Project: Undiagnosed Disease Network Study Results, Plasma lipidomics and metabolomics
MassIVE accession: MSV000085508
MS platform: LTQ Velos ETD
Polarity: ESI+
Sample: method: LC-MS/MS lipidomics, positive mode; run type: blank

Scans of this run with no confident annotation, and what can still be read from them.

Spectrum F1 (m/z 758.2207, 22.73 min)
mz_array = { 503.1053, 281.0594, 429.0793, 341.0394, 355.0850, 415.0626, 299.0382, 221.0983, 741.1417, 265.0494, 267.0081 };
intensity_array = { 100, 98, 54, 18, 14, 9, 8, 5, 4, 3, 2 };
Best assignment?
Likely siloxane background ion. This scan alone may not settle the call. (p = 0.92)

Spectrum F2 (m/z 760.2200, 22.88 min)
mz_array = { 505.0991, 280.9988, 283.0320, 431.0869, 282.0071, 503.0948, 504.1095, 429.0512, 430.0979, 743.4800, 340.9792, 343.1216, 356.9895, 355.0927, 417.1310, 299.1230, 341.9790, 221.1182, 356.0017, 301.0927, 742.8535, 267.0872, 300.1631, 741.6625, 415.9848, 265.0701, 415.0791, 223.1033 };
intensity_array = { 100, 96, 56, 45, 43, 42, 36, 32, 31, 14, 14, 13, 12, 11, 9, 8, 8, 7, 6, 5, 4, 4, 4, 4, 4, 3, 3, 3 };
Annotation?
Likely siloxane background ion. This scan alone may not settle the call. (p = 0.93)

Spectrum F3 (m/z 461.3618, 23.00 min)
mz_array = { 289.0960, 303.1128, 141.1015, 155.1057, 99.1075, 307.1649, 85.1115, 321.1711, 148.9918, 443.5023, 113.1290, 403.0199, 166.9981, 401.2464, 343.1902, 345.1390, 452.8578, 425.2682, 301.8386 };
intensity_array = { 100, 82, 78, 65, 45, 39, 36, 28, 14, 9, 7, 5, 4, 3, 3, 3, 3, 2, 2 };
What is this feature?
Composition C29H49O4+; not identified further. This scan alone may not settle the call. Some main peaks are unassigned, so the spectrum may be mixed.

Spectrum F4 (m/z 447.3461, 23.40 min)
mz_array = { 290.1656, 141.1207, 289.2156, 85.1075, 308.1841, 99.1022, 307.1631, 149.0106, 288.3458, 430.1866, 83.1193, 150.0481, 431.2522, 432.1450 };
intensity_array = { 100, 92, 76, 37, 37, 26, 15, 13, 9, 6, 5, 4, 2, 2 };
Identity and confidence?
Best ion formula, uncertain: C28H47O4+. Some main peaks are unassigned, so the spectrum may be mixed.

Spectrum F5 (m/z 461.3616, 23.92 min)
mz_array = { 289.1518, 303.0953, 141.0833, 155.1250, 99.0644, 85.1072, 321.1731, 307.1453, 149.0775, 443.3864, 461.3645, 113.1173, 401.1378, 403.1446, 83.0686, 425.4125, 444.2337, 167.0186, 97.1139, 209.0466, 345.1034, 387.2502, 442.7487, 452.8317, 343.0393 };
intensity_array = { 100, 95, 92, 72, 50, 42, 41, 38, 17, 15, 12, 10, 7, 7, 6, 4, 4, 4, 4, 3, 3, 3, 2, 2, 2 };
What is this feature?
Best ion formula, uncertain: C29H49O4+. This scan alone may not settle the call. Some main peaks are unassigned, so the spectrum may be mixed.

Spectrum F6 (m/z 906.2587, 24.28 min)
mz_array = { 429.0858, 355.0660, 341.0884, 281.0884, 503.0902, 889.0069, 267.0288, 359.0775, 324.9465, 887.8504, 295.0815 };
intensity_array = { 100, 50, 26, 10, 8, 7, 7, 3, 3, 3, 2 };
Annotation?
Likely siloxane background ion. This scan alone may not settle the call. (p = 0.93)

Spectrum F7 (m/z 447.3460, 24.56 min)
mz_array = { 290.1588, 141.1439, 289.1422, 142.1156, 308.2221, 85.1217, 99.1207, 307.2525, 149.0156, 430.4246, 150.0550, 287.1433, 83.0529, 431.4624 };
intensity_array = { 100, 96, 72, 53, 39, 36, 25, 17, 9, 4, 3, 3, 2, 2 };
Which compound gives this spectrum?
Best ion formula, uncertain: C28H47O4+. This scan alone may not settle the call. Some main peaks are unassigned, so the spectrum may be mixed.

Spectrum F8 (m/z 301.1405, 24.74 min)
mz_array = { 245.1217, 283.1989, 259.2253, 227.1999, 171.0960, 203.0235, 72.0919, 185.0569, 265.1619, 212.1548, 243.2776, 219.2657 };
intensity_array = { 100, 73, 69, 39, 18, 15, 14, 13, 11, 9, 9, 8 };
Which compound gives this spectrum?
Composition C16H22NaO4+; not identified further. This ion alone may not settle the call.

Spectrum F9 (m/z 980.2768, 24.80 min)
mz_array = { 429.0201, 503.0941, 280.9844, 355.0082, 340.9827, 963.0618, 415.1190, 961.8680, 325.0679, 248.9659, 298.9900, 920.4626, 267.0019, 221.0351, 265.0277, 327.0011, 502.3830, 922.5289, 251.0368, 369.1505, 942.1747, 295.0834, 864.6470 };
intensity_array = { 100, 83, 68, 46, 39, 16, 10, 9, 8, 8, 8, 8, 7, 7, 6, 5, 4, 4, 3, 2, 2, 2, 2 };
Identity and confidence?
Likely siloxane background ion. This scan alone may not settle the call. (p = 0.93)

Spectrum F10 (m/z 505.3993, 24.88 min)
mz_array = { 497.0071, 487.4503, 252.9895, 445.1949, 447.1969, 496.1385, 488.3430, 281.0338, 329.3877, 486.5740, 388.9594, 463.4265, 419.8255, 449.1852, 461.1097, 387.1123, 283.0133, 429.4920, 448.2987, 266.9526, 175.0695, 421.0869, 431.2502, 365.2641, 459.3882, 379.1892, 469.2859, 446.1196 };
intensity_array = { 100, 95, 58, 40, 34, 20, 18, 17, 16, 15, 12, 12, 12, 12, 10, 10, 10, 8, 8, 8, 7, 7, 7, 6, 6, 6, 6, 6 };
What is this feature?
Best ion formula, uncertain: C30H53N2O4+. This scan alone may not settle the call. Some main peaks are unassigned, so the spectrum may be mixed.

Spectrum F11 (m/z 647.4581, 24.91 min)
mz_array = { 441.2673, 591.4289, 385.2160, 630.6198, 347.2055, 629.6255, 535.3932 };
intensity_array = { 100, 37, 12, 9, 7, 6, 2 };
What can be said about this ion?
Best ion formula, uncertain: C42H64O3P+. This scan alone may not settle the call.

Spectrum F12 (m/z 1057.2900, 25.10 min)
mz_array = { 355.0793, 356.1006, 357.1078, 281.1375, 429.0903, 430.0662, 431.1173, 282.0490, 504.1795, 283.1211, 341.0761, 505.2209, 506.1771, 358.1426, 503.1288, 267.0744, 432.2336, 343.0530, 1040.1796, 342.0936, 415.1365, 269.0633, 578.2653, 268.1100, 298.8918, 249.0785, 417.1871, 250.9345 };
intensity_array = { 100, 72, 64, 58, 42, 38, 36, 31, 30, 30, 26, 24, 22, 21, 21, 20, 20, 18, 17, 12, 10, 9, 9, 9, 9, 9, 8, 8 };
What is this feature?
Likely siloxane background ion. This scan alone may not settle the call. (p = 0.93)

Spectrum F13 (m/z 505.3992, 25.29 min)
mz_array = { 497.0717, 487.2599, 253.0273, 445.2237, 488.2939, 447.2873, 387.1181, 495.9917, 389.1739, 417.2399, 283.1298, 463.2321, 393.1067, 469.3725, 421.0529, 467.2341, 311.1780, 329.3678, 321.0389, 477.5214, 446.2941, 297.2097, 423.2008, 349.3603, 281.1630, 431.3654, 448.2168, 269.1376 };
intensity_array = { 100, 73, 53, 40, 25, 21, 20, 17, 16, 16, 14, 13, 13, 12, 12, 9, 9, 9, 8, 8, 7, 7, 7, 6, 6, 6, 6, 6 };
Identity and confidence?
Best ion formula, uncertain: C30H53N2O4+. This scan alone may not settle the call. Some main peaks are unassigned, so the spectrum may be mixed.

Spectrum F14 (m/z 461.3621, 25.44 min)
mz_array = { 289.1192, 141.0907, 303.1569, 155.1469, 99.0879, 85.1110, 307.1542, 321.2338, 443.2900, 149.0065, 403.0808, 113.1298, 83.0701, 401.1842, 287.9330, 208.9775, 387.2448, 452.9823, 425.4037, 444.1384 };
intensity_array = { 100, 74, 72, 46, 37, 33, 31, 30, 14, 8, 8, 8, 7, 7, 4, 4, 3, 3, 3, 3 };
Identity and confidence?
Best ion formula, uncertain: C29H49O4+. This scan alone may not settle the call. Some main peaks are unassigned, so the spectrum may be mixed.

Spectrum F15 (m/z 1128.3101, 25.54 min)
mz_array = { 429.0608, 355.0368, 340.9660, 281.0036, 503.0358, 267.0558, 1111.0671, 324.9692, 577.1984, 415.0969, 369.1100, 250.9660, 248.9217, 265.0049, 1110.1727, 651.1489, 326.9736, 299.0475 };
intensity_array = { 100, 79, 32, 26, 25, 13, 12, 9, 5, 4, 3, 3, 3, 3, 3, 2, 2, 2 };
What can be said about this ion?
Likely siloxane background ion. This scan alone may not settle the call. (p = 0.93)

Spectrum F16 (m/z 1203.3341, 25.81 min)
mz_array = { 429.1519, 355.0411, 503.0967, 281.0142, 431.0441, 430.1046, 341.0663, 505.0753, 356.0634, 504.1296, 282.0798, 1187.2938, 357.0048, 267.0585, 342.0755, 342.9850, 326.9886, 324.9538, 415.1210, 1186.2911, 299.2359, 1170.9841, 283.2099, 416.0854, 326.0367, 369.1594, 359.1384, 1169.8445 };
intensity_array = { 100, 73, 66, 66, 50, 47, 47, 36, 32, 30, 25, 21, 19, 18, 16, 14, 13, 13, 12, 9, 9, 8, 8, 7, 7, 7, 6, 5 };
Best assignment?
Likely siloxane background ion. This scan alone may not settle the call. (p = 0.93)

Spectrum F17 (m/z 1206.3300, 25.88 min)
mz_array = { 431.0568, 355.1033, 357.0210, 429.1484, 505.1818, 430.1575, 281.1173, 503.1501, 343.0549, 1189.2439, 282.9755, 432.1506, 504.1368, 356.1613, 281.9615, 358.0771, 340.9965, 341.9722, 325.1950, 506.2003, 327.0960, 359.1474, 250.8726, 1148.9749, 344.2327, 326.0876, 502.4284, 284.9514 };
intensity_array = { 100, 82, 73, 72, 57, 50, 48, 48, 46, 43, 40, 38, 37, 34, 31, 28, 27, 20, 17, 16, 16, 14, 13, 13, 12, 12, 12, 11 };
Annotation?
Likely siloxane background ion. This scan alone may not settle the call. (p = 0.93)

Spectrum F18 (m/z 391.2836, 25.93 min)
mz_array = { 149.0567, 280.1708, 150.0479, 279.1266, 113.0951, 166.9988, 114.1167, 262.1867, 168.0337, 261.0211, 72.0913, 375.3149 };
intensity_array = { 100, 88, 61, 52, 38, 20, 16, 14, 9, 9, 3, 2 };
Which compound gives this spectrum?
Best ion formula, uncertain: C24H39O4+. Some main peaks are unassigned, so the spectrum may be mixed.

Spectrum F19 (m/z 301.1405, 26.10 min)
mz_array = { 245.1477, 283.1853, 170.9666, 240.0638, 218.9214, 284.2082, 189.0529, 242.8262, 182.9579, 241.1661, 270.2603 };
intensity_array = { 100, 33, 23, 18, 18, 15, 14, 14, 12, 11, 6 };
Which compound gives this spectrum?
Best ion formula, uncertain: C16H22NaO4+. This scan alone may not settle the call.
